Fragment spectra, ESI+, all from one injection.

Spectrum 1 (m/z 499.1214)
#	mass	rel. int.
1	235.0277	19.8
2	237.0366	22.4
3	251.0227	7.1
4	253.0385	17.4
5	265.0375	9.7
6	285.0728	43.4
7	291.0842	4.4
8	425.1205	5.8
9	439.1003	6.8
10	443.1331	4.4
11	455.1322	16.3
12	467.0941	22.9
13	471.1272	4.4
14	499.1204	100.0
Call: C23H24NaO11+; most likely C23H24O11 as [M+Na]+. No structure assigned. RT = 4.6 min

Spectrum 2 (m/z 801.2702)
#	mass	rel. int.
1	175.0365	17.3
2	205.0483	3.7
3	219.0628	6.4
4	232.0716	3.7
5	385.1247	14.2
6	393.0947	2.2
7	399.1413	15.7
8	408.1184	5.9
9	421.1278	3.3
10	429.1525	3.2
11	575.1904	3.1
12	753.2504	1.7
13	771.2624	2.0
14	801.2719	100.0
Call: Tentatively COc1cc(C(O)C(CO)Oc2ccc(C(O)C(CO)Oc3c(OC)cc(C4Oc5c(OC)cc(C=CC=O)cc5C4CO)cc3OC)cc2OC)ccc1O (C41H46O15, [M+Na]+). RT = 4.1 min.
Structure candidates for C41H46O15 [M+Na]+, most likely first: 0.61 COc1cc(C(O)C(CO)Oc2ccc(C(O)C(CO)Oc3c(OC)cc(C4Oc5c(OC)cc(C=CC=O)cc5C4CO)cc3OC)cc2OC)ccc1O | 0.39 something else
Peak assignments: 801.2719 precursor | 771.2624 C40H44NaO14+ loss of CH2O | 429.1525 C21H26NaO8+ | 408.1184 C21H21NaO7+• | 399.1413 C20H24NaO7+ | 393.0947 C20H18NaO7+ | 232.0716 C11H13NaO4+• | 219.0628 C10H12NaO4+ | 205.0483 C9H10NaO4+ | 175.0365 C8H8NaO3+

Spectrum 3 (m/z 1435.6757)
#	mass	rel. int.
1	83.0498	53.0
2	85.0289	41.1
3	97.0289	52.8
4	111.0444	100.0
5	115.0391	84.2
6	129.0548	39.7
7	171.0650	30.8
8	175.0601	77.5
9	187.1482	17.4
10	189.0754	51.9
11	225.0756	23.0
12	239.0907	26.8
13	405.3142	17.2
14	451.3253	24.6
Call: Low-mass fragments fit 129.0548 C6H9O3+, 115.0391 C5H7O3+, 111.0444 C6H7O2+, 97.0289 C5H5O2+, 85.0289 C4H5O2+, 83.0498 C5H7O+. RT = 4.0 min

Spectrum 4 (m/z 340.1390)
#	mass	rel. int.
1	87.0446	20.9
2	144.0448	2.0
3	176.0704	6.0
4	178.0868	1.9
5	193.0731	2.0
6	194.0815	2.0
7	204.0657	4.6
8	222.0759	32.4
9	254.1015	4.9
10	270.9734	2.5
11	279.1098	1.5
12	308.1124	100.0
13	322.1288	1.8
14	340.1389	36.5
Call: Composition C16H22NO7+; not identified further. RT = 1.0 min

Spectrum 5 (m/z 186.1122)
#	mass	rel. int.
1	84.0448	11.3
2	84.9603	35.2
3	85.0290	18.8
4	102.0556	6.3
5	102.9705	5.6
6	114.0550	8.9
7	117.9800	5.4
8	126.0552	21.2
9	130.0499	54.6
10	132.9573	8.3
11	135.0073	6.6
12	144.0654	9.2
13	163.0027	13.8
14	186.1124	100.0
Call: Best ion formula, uncertain: C9H16NO3+. RT = 1.3 min.
Peak assignments: 186.1124 precursor | 144.0654 C6H10NO3+ loss of C3H6 | 130.0499 C5H8NO3+ loss of C4H8 | 126.0552 C6H8NO2+ loss of C3H8O | 114.0550 C5H8NO2+ loss of C4H8O | 102.0556 C4H8NO2+ loss of C5H8O | 85.0290 C4H5O2+ | 84.0448 C4H6NO+

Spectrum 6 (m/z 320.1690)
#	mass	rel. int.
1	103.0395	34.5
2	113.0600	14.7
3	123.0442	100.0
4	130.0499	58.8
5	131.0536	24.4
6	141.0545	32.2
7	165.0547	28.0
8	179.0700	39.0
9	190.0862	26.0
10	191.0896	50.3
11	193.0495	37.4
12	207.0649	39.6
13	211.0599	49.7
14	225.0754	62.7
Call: Best ion formula, uncertain: C14H26NO7+. RT = 2.6 min.
Peak assignments: 225.0754 C11H13O5+ loss of C3H13NO2 | 207.0649 C11H11O4+ | 190.0862 C11H12NO2+ | 165.0547 C9H9O3+ | 141.0545 C7H9O3+ | 123.0442 C7H7O2+ | 113.0600 C6H9O2+ | 103.0395 C4H7O3+

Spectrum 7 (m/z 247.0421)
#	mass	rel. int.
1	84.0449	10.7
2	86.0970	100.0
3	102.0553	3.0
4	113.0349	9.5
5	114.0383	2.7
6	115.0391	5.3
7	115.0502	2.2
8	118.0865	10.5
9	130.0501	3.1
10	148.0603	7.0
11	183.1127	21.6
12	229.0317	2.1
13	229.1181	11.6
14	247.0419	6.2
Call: Formula candidates: C5H15N2O5S2+, score 0.25. Low-mass fragments fit 115.0391 C5H7O3+, 113.0349 C4H5N2O2+. RT = 0.8 min

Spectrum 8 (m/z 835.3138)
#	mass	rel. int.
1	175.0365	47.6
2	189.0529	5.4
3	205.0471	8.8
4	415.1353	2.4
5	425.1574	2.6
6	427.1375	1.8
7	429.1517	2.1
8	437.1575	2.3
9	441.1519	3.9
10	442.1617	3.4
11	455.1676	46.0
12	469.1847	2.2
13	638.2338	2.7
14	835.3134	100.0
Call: Best ion formula, uncertain: C42H52NaO16+. Another ion of the same compound would help confirm this. RT = 4.1 min.
Peak assignments: 835.3134 precursor | 469.1847 C24H30NaO8+ | 455.1676 C23H28NaO8+ | 441.1519 C22H26NaO8+ | 437.1575 C23H26NaO7+ | 429.1517 C21H26NaO8+ | 425.1574 C22H26NaO7+ | 415.1353 C29H19O3+ | 205.0471 C9H10NaO4+ | 189.0529 C9H10NaO3+ | 175.0365 C8H8NaO3+

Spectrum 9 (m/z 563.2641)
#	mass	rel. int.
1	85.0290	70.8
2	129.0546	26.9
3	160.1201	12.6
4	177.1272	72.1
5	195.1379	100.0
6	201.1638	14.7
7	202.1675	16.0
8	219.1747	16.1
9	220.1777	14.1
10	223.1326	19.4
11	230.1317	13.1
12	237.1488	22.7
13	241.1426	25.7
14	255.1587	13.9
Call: Low-mass fragments fit 129.0546 C6H9O3+, 85.0290 C4H5O2+. RT = 3.6 min

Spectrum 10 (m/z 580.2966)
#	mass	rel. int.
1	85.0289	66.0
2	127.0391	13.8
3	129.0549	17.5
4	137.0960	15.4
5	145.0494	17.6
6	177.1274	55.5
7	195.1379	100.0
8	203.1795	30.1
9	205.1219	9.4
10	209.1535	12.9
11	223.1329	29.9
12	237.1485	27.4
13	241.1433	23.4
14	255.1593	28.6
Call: Formula candidates: C26H46NO13+, score 0.85. The first would be C26H42O13 as [M+NH4]+. If C26H46NO13+: fragments: 255.1593 C14H23O4+, 241.1433 C13H21O4+, 237.1485 C14H21O3+, 223.1329 C13H19O3+, 209.1535 C13H21O2+, 205.1219 C13H17O2+, 203.1795 C15H23+, 195.1379 C12H19O2+, 177.1274 C12H17O+, 145.0494 C6H9O4+, 137.0960 C9H13O+, 129.0549 C6H9O3+, 127.0391 C6H7O3+, 85.0289 C4H5O2+. RT = 3.6 min

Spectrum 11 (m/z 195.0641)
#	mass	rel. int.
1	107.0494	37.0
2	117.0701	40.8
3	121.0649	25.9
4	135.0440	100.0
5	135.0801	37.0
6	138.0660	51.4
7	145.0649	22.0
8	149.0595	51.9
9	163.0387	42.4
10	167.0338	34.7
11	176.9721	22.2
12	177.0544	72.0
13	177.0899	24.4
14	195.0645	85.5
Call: C10H11O4+; most likely C10H10O4 as [M+H]+. No structure assigned. RT = 2.2 min.
Peak assignments: 195.0645 precursor | 177.0544 C10H9O3+ loss of H2O | 167.0338 C8H7O4+ loss of C2H4 | 163.0387 C9H7O3+ loss of CH4O | 149.0595 C9H9O2+ loss of CH2O2 | 135.0440 C8H7O2+ loss of C2H4O2 | 121.0649 C8H9O+ loss of C2H2O3 | 117.0701 C9H9+ loss of CH2O4 | 107.0494 C7H7O+ loss of C3H4O3

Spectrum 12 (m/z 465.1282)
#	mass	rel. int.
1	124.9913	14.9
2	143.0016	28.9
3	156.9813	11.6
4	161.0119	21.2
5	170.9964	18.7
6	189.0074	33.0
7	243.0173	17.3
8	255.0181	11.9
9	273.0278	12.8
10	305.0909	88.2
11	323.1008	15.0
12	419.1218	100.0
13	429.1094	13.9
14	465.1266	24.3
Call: Likely metal adduct ion. RT = 3.2 min

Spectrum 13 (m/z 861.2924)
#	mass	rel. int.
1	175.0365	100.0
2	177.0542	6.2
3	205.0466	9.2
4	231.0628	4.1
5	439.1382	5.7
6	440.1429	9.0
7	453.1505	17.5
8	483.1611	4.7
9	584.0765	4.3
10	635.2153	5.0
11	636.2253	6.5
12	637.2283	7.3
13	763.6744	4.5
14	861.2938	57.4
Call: Best ion formula, uncertain: C43H50NaO17+. RT = 4.3 min.
Peak assignments: 861.2938 precursor | 453.1505 C32H21O3+ | 231.0628 C11H12NaO4+ | 177.0542 C10H9O3+ | 175.0365 C8H8NaO3+

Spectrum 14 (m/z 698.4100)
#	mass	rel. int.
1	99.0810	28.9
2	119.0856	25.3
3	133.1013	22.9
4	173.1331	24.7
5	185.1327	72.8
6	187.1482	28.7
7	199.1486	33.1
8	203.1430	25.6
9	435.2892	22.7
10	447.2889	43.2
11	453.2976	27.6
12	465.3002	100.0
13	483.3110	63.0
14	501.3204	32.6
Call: C36H60NO12+; most likely C36H56O12 as [M+NH4]+. No structure assigned. RT = 4.1 min.
Peak assignments: 203.1430 C14H19O+ | 199.1486 C15H19+ | 187.1482 C14H19+ | 185.1327 C14H17+ | 173.1331 C13H17+ | 133.1013 C10H13+ | 119.0856 C9H11+ | 99.0810 C6H11O+

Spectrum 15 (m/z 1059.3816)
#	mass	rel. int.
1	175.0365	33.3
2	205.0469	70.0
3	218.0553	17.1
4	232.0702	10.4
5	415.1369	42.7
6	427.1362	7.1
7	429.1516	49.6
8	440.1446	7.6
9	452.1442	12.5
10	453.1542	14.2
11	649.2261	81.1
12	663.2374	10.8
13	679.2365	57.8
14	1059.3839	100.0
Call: Best ion formula, uncertain: C53H64NaO21+. RT = 4.3 min.
Structure candidates for C53H64O21 [M+Na]+, most likely first: 0.06 COc1cc(C(O)C(CO)Oc2ccc(C(O)C(CO)Oc3c(OC)cc(C4OCC5C(c6cc(OC)c(OC(CO)C(O)c7cc(OC)c(O)c(OC)c7)c(OC)c6)OCC45)cc3OC)cc2OC)ccc1O (in silico) | 0.05 COc1cc(C(O)C(CO)Oc2c(OC)cc(C(O)C(CO)Oc3c(OC)cc(C4OCC5C(c6cc(OC)c(OC(CO)C(O)c7ccc(O)c(OC)c7)c(OC)c6)OCC45)cc3OC)cc2OC)ccc1O (in silico) | 0.89 something else
Peak assignments: 1059.3839 precursor | 679.2365 C34H40NaO13+ | 663.2374 C25H43O20+ | 649.2261 C33H38NaO12+ | 452.1442 C23H25NaO8+• | 429.1516 C21H26NaO8+ | 427.1362 C21H24NaO8+ | 415.1369 C20H24NaO8+ | 232.0702 C11H13NaO4+• | 218.0553 C10H11NaO4+• | 205.0469 C9H10NaO4+ | 175.0365 C8H8NaO3+

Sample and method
Sample origin: Stachytarpheta cayennensis
Mass spectrometer: Q Exactive
Preparation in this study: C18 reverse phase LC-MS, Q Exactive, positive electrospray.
Material: plant
Extract: methanol-water (4:1)
Latitude and longitude as deposited: 21.63 N, 158.04 W
Method: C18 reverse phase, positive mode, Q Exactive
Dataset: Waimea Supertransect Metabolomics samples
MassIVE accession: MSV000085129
